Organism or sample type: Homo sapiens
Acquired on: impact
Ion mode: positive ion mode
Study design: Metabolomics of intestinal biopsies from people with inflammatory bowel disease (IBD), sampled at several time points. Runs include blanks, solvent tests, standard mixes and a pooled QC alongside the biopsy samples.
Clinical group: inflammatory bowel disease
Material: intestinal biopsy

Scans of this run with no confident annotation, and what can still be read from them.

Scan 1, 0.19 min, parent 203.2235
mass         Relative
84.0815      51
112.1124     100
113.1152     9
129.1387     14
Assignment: [M+H]+ of C10H26N4, probably Spermine, NCCCNCCCCNCCCN. Some main peaks are unassigned, so the spectrum may be mixed.

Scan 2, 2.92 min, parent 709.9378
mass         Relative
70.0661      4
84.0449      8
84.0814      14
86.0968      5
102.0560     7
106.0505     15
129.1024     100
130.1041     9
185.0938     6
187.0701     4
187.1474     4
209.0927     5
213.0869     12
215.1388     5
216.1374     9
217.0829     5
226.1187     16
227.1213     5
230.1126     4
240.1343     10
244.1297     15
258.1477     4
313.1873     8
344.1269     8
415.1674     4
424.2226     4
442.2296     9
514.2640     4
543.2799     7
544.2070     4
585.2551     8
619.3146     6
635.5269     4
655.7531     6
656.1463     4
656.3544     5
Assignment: By mass alone: 106.0505 C3H8NO3+, 102.0560 C4H8NO2+, 84.0814 C5H10N+, 84.0449 C4H6NO+.

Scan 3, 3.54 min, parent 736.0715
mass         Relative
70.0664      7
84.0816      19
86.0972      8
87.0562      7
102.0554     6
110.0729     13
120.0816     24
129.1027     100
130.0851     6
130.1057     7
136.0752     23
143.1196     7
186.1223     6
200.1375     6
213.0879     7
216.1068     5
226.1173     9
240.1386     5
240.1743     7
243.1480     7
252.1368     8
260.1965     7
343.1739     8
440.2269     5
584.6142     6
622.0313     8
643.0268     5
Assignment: By mass alone: 102.0554 C4H8NO2+, 87.0562 C3H7N2O+, 86.0972 C5H12N+, 84.0816 C5H10N+. Commonly read as 84.0816 (lysine or pipecolate immonium), though other structures fit.

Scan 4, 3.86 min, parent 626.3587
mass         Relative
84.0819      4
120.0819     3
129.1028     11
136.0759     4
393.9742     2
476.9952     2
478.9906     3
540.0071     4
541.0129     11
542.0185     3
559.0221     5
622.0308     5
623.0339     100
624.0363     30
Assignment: Composition C32H52NO11+; not identified further. Some main peaks are unassigned, so the spectrum may be mixed.

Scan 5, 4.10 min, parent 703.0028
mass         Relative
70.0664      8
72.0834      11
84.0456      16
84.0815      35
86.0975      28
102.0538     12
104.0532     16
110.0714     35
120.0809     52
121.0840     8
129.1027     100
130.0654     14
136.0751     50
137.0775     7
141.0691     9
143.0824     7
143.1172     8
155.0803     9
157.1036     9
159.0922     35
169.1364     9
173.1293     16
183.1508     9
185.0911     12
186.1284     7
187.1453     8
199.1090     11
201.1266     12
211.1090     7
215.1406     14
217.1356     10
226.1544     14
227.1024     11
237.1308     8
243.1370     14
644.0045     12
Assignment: By mass alone: 143.0824 C6H11N2O2+, 130.0654 C9H8N+, 110.0714 C5H8N3+, 86.0975 C5H12N+, 84.0815 C5H10N+. Commonly read as 110.0714 (histidine immonium), 86.0975 (leucine or isoleucine immonium), 84.0815 (lysine or pipecolate immonium), though other structures fit.

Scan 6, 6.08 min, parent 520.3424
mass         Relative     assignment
86.0977      8            C5H12N+
95.0848      2
104.1080     18           C5H14NO+
125.0003     7            C2H6O4P+
146.9816     66
164.9901     2
184.0737     100          C5H15NO4P+
185.0774     6
239.2392     4
240.1000     2
257.2488     4
258.1102     5            C8H21NO6P+
313.2742     62           C19H37O3+
314.2774     11
315.2787     2
337.2737     3
459.2501     48
460.2557     11
461.2576     2
502.3340     3
518.3225     22
520.3400     18           precursor
Assignment: A weak lead: LPC 18:2, C26H50NO7P, [M+H]+.

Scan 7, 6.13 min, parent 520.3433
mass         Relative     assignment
104.1078     21           C5H14NO+
125.0022     6
146.9818     12
184.0736     100          C5H15NO4P+
258.1109     5            C8H21NO6P+
313.2764     11           C19H37O3+
459.2489     56
460.2591     15           C23H41O7P+•
502.3294     7            C26H49NO6P+ (H2O lost)
518.3361     8
520.3387     19
Assignment: A weak lead: LPC 18:2, C26H50NO7P, [M+H]+.

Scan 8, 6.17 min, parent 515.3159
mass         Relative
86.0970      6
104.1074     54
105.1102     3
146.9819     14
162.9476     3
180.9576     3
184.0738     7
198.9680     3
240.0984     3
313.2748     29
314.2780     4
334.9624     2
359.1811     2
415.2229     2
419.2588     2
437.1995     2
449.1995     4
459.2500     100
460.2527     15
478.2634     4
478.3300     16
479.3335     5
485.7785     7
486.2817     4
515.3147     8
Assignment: By mass alone: 104.1074 C5H14NO+, 86.0970 C5H12N+. Commonly read as 104.1074 (choline), though other structures fit.

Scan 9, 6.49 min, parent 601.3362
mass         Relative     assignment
98.9844      3
155.0107     13           C3H8O5P+
173.0229     4
261.0381     3
267.2690     2
335.0776     3
341.3070     100          C21H41O3+
342.3101     30
343.3127     3
Assignment: Probably LPI 18:0, C27H53O12P, as [M+H]+.

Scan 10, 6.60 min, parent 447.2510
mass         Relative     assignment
95.0858      3            C7H11+
134.9822     19           CH5NaO4P+
169.0255     3
176.9951     3
209.0193     16           C4H11NaO6P+
313.2755     63           C19H37O3+
314.2798     13
337.2753     9
353.2668     12           C19H38NaO4+ (CH3O3P lost)
429.2358     3
447.2504     100          precursor
Assignment: Tentatively CCCCCCCCCCCCCCCC(=O)OCC(O)COP(=O)(O)OC or a related isomer (C20H41O7P, [M+Na]+). Class: Glycerophospholipids.
Ranked candidates for C20H41O7P [M+Na]+: CCCCCCCCCCCCCCCC(=O)OCC(O)COP(=O)(O)OC, p=0.60; CCCCCCCCCCCCCCCC(=O)OC(CO)COP(=O)(O)OC (in silico), p=0.04; other, p=0.36

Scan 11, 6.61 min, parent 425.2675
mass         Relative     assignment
85.0288      3
95.0860      3
109.1015     3
113.0001     51           CH6O4P+
169.0263     60           C4H10O5P+
170.0306     3
187.0376     6            C4H12O6P+
239.2382     4
257.2484     4            C16H33O2+
313.2749     100          C19H37O3+
314.2782     17
315.2802     4
Assignment: Tentatively CCCCCCCCCCCCCCCC(=O)OCC(O)COP(=O)(O)OC or a related isomer (C20H41O7P, [M+H]+). Class: Glycerophospholipids.
Ranked candidates for C20H41O7P [M+H]+: CCCCCCCCCCCCCCCC(=O)OCC(O)COP(=O)(O)OC, p=0.62; CCCCCCCCCCCCCCCC(=O)OC(CO)COP(=O)(O)OC (in silico), p=0.05; other, p=0.33

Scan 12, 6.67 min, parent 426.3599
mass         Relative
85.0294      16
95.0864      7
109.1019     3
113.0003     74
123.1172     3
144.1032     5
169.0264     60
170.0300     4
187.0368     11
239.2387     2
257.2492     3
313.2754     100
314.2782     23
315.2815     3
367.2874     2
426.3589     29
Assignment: Composition C25H48NO4+; not identified further. This scan alone may not settle the call. Some main peaks are unassigned, so the spectrum may be mixed.

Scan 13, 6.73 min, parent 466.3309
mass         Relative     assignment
150.9467     3
155.0120     7            C3H8O5P+
156.9624     3
294.3169     100          C20H40N+
295.3201     19
312.3257     21
313.3298     5
339.2896     4            C21H39O3+
392.2938     6            C20H43NO4P+ (C3H6O2 lost)
437.2056     2
448.3201     5            C23H47NO5P+ (H2O lost)
463.3028     6
464.3033     4
466.3323     12           precursor
Assignment: Probably LPE O-18:1, C23H48NO6P, as [M+H]+. This scan alone may not settle the call.

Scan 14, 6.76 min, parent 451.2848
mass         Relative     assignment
83.0872      2
95.0858      4
97.1018      4
109.1027     3
113.0005     46           CH6O4P+
121.1026     3
135.1177     6            C10H15+
149.1333     2
169.0266     67           C4H10O5P+
170.0309     3
187.0376     7            C4H12O6P+
247.2429     3
265.2534     5            C18H33O+
339.2908     100          C21H39O3+
340.2943     21
341.2965     3
Assignment: Tentatively CCCCCCCCC=CCCCCCCCC(=O)OCC(O)COP(=O)(O)OC or a related isomer (C22H43O7P, [M+H]+). Class: Glycerophospholipids.
Ranked candidates for C22H43O7P [M+H]+: CCCCCCCCC=CCCCCCCCC(=O)OCC(O)COP(=O)(O)OC, p=0.63; CCCCCCCCC=CCCCCCCCC(=O)OC(CO)COP(=O)(O)OC, p=0.08; other, p=0.29

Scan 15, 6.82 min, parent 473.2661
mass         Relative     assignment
97.1015      2            C7H13+
134.9818     24           CH5NaO4P+
149.1301     2
176.9948     3
209.0196     11           C4H11NaO6P+
339.2917     34           C21H39O3+
340.2931     10
341.3001     2
379.2824     8            C21H40NaO4+ (CH3O3P lost)
433.2085     2
441.2397     4            C21H39NaO6P+ (CH4O lost)
455.2571     4            C22H41NaO6P+ (H2O lost)
473.2658     100          precursor
Assignment: Tentatively CCCCCCCCC=CCCCCCCCC(=O)OCC(O)COP(=O)(O)OC or a related isomer (C22H43O7P, [M+Na]+). Class: Glycerophospholipids.
Ranked candidates for C22H43O7P [M+Na]+: CCCCCCCCC=CCCCCCCCC(=O)OCC(O)COP(=O)(O)OC, p=0.57; CCCCCCCCC=CCCCCCCCC(=O)OC(CO)COP(=O)(O)OC, p=0.11; other, p=0.32

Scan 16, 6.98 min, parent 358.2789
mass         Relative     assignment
76.0229      5
86.9905      5            C3H3OS+
254.2855     100          C17H36N+
255.2878     20
269.2274     11
278.2863     7            C19H36N+ (CH4O2S lost)
295.2443     5
312.2732     54           C19H38NS+ (CH2O2 lost)
313.2730     11
314.2657     5
341.2539     11           C20H37O2S+ (NH3 lost)
358.2783     63           precursor
Assignment: Best ion formula, uncertain: C20H40NO2S+.
Ranked candidates for C20H39NO2S [M+H]+: CCCCCCCCCCCCCCCCC1NC(C(=O)O)CS1 (in silico), p=0.15; other, p=0.85
